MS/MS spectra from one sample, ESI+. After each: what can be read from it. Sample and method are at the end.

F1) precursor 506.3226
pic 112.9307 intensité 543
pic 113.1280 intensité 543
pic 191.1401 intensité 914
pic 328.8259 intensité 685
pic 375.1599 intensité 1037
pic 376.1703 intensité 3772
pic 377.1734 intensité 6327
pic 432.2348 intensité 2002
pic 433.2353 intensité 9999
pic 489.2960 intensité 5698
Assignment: Neutral losses: NH3 to 489.2960. Retention 782 s.

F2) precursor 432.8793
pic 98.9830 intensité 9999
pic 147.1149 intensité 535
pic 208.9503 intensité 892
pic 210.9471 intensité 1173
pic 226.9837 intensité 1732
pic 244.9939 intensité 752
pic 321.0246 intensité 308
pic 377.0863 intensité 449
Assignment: Likely inorganic or metal-containing ion. Retention 452 s.

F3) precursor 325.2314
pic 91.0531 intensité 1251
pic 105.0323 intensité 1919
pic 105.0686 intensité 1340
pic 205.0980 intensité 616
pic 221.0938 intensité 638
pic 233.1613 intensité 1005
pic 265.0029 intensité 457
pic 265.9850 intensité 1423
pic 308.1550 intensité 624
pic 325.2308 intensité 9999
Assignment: Not annotated. Retention 1217 s.

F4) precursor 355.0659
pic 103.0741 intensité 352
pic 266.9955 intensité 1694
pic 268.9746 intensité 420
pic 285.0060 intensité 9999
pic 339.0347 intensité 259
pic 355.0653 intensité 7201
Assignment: Likely siloxane background ion. Retention 1286 s.

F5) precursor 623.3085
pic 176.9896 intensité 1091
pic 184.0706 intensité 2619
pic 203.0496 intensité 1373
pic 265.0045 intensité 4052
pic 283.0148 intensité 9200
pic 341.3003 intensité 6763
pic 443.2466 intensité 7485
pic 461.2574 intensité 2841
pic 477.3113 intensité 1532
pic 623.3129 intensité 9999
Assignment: Neutral losses: C6H10O5 to 461.2574, C6H12O6 to 443.2466. Retention 1202 s.

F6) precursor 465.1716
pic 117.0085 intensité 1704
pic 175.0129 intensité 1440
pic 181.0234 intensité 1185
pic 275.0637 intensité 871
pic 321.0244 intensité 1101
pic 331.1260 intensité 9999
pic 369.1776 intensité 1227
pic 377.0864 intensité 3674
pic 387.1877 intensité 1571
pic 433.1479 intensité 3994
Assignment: Likely calcium adduct ion: CaC15H34N2O10Na+. Retention 664 s.

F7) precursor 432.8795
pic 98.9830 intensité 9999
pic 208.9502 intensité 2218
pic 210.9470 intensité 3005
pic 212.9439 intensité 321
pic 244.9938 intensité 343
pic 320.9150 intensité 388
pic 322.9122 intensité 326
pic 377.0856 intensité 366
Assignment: Likely inorganic or metal-containing ion. Retention 515 s.

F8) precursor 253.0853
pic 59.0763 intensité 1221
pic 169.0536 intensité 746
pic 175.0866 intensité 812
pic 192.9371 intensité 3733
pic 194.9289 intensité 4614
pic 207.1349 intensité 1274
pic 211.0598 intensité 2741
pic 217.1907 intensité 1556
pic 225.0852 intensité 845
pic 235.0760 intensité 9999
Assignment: [M+H]+ of C16H12O3; best candidate, uncertain: anisindione, COc1ccc(C2C(=O)c3ccccc3C2=O)cc1. Some main peaks are unassigned, so the spectrum may be mixed. Retention 479 s.

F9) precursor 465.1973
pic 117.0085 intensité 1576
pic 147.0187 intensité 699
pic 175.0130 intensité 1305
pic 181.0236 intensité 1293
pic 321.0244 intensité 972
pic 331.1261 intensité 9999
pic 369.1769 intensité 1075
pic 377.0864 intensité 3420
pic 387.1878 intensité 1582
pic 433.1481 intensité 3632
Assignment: Tentative formulas, best first: C21H29N4O8+ (97% of fragment height). Retention 734 s.

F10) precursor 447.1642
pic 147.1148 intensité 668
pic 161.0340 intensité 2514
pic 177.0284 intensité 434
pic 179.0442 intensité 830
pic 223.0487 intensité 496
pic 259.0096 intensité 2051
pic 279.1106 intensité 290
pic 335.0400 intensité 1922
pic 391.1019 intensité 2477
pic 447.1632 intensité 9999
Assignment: Neutral losses: C4H8 to 391.1019. Tentative formulas, best first: C22H24N4NaO5+ (90% of fragment height). Retention 1061 s.

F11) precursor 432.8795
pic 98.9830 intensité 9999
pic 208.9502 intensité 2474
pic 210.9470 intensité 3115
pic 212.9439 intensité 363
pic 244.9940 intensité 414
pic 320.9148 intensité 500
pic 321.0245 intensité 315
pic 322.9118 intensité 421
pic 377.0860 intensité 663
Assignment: Likely inorganic or metal-containing ion. Retention 711 s.

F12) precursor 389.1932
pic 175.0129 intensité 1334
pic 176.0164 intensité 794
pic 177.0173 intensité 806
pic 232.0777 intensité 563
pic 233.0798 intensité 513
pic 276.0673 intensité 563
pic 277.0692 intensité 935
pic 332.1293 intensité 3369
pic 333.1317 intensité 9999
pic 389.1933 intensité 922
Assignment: Tentative composition C20H30NaO6+. Retention 612 s.
Peak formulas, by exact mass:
  177.0173 = C9H5O4+
  233.0798 = C13H13O4+
  277.0692 = C12H14NaO6+
  333.1317 = C16H22NaO6+ (loss of C4H8)
  389.1933 = C20H30NaO6+ (precursor)

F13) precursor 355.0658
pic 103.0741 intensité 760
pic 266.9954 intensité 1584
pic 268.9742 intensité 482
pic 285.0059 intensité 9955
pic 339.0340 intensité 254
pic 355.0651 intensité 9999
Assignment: Likely siloxane background ion. Retention 1352 s.

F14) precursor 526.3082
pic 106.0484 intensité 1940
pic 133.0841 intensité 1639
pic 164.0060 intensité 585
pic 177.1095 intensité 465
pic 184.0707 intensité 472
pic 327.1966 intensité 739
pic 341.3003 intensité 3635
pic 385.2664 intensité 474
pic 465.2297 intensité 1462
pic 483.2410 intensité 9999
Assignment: Tentative composition C33H40N3O3+. This scan alone may not settle the call. Some main peaks are unassigned, so the spectrum may be mixed. Retention 1187 s.

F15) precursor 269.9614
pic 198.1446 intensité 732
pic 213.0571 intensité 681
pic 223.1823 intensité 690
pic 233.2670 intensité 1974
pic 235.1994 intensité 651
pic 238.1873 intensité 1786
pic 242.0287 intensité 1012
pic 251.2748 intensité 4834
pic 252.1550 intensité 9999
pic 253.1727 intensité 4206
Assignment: Likely inorganic or metal-containing ion. This scan alone may not settle the call. Retention 476 s.

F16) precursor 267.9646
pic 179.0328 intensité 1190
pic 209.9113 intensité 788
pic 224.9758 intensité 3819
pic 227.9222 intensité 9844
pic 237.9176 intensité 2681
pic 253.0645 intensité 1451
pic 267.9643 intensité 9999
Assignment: Likely inorganic or metal-containing ion. Retention 525 s.

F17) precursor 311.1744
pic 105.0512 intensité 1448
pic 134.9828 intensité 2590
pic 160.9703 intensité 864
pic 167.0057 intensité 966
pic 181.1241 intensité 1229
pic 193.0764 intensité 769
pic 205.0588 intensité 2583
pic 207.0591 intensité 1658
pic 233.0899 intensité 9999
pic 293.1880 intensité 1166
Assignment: Tentative composition C19H23N2O2+. This scan alone may not settle the call. Some main peaks are unassigned, so the spectrum may be mixed. Retention 1093 s.

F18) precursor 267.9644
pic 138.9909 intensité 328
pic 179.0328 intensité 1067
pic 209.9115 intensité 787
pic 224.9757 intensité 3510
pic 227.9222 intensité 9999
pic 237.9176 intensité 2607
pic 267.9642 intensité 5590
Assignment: Likely inorganic or metal-containing ion. Retention 427 s.

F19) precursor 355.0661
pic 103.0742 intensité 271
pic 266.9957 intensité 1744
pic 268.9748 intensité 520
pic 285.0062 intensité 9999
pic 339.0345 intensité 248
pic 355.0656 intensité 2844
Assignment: Likely siloxane background ion. Retention 1011 s.

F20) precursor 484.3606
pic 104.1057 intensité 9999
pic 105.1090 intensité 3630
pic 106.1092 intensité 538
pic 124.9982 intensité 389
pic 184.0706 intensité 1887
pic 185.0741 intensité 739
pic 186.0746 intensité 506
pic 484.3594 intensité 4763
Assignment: Tentative composition C24H53NO6P+. What was isolated is the M+2 isotope of that ion. Retention 1294 s.

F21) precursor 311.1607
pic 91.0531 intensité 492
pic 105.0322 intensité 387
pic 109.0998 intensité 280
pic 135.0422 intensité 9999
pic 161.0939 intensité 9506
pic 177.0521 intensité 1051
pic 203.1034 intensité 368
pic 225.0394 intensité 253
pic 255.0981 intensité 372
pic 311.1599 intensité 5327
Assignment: Tentative composition C15H23N2O5+. The call may need more than this one scan. Some main peaks are unassigned, so the spectrum may be mixed. Retention 1181 s.

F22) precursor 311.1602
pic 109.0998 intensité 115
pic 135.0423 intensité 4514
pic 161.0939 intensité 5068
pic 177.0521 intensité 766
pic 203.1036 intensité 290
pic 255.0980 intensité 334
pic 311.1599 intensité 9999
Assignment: Tentative composition C15H23N2O5+. The call may need more than this one scan. Retention 1308 s.

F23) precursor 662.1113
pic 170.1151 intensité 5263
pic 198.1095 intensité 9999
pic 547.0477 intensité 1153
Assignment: Tentative formulas, best first: C30H25NNaO15+ (90% of fragment height). Retention 1030 s.

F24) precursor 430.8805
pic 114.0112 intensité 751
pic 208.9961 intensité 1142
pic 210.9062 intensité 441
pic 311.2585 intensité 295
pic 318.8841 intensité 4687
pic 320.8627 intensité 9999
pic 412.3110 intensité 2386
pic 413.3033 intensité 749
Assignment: Likely inorganic or metal-containing ion. Retention 600 s.

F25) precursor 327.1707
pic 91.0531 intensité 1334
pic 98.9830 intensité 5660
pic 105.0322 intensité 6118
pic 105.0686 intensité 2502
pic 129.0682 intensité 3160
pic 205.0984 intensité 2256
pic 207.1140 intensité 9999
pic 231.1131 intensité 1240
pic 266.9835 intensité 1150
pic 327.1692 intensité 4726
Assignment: Tentative composition C19H23N2O3+. This scan alone may not settle the call. Retention 1039 s.

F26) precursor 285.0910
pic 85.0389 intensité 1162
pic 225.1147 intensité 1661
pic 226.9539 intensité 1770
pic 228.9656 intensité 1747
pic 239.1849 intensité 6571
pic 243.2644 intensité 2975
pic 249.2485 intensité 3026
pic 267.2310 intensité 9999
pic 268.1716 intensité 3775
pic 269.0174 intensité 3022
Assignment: Small ions: 85.0389 C3H5N2O+. Retention 529 s.

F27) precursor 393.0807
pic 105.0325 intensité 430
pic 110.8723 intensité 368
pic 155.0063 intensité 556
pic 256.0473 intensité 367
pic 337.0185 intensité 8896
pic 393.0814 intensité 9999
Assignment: Neutral losses: C4H8 to 337.0185. Tentative formulas, best first: C12H18N4O9P+ (89% of fragment height). Retention 658 s.

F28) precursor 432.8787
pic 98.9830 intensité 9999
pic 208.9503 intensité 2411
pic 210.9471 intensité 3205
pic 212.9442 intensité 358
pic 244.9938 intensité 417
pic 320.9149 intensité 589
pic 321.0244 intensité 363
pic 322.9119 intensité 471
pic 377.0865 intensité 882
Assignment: Likely inorganic or metal-containing ion. Retention 651 s.

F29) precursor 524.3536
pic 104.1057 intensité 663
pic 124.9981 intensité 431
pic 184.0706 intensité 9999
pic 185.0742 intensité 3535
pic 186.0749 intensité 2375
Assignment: Tentative composition C26H53NO7P+. What was isolated is the M+2 isotope of that ion. Retention 1159 s.

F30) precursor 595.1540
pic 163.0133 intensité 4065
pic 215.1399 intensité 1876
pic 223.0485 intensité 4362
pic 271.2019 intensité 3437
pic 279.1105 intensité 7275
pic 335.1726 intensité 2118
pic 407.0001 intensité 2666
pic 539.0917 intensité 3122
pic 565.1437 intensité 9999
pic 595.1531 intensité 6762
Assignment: Neutral losses: CH2O to 565.1437, C4H8 to 539.0917. Retention 896 s.

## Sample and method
Organism: Homo sapiens
Mass spectrometer: LTQ Orbitrap Velos
Run details: material: cultured lung cells, lipid extract; strain: Calu-3; method: lipidomics LC-MS/MS, positive mode, C18 column, LTQ Orbitrap Velos; time: 7 h; extract: MPLEx chloroform/methanol, organic phase (lipids); treatment: pandemic H1N1 influenza virus (Cal04)
Project: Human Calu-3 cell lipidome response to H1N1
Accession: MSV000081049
